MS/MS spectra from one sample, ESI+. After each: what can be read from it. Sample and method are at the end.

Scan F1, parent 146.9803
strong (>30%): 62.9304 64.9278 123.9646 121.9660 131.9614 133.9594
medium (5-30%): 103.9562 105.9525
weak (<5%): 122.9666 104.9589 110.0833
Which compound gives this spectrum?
Reads as inorganic or metal-containing ion. Observed at 719 s.

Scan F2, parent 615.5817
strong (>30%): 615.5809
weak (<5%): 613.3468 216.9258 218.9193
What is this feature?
Ion formula C38H76N2NaO2+; adduct and structure open. Another ion of the same compound would help confirm this. Observed at 721 s.

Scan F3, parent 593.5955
strong (>30%): 310.3109 [C20H40NO+]
medium (5-30%): 311.3162 327.3369 [C20H43N2O+] 593.5973 [precursor] 309.3259 [C20H41N2+] 328.3392
weak (<5%): 80.9463 282.2789 [C18H36NO+] 216.9270 591.3208 338.3428 590.4425 256.8217 591.3712
What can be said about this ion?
Likely CCCCCCCCCCCCCCCCCC(=O)NCCNC(=O)CCCCCCCCCCCCCCCCC or a close isomer (C38H76N2O2, [M+H]+). Observed at 724 s.
Possible structures for C38H76N2O2 [M+H]+ (probability): CCCCCCCCCCCCCCCCCC(=O)NCCNC(=O)CCCCCCCCCCCCCCCCC: 74%; none of these: 26%

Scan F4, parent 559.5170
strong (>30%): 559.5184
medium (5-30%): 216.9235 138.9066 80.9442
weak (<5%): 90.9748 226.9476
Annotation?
Reads as inorganic or metal-containing ion. Observed at 725 s.

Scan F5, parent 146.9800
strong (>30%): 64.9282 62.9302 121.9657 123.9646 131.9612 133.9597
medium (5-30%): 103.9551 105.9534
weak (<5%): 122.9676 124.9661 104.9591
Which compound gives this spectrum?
Reads as inorganic or metal-containing ion. Observed at 728 s.

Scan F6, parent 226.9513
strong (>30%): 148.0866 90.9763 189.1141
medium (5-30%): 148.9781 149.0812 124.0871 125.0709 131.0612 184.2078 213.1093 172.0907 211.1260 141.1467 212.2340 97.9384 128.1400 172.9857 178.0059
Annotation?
Reads as inorganic or metal-containing ion. This scan alone may not settle the call. Observed at 730 s.

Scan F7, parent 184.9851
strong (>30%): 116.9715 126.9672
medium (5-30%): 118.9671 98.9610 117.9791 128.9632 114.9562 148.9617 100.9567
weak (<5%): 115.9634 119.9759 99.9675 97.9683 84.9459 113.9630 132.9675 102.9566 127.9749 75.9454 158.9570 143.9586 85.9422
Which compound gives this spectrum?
Reads as inorganic or metal-containing ion. Observed at 733 s.

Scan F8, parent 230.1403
strong (>30%): 230.1399 [precursor] 124.0867 [C6H10N3+ (C6H6N2 lost)] 107.0601 [C6H7N2+ (C6H9N3 lost)]
medium (5-30%): 148.0871 [C8H10N3+ (C4H6N2 lost)] 84.9591 149.0839 158.9264 118.9675 140.9162 132.9310 116.9521 186.9202
weak (<5%): 134.9631 156.8923
Best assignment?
Best ion formula, uncertain: C12H16N5+. This scan alone may not settle the call. Observed at 737 s.

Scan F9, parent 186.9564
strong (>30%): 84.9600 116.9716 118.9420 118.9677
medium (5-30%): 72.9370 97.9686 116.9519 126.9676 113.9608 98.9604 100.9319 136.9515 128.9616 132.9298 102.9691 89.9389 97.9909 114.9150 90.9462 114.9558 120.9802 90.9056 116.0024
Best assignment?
Reads as inorganic or metal-containing ion. Observed at 744 s.

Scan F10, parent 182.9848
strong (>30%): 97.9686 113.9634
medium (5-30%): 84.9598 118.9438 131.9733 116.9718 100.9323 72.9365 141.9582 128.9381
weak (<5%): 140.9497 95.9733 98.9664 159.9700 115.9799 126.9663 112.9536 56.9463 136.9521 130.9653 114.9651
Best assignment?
Reads as inorganic or metal-containing ion. Observed at 745 s.

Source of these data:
Organism: Acinonyx jubatus
Acquired on: maXis
Material: feces
Method: C18 UHPLC, maXis Q-TOF, positive mode
Extract: 50% methanol
Treatment: diet transition phase 2
Data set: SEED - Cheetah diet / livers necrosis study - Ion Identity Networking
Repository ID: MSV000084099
